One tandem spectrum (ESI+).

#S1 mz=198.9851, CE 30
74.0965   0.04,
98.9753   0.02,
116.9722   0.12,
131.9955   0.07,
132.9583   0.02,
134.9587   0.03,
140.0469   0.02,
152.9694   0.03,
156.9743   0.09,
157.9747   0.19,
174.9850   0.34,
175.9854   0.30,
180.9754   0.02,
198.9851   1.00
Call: Reads as inorganic or metal-containing ion. Estimated probability 0.80. The spectrum may be mixed. Retention time: 15 s.

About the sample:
Sample origin: Medicago sativa (alfalfa silage)
MS platform: Thermo Orbitrap Exploris 120
Method: positive mode
Treatment: no inoculation (water spray control)
Material: alfalfa silage
This injection: sample source: CK Silage; factor: No inoculation; chromatography: Reversed phase; Phenomenex Kinetex HILIC (50 x 2.1 mm, 2.6 μm)
Title: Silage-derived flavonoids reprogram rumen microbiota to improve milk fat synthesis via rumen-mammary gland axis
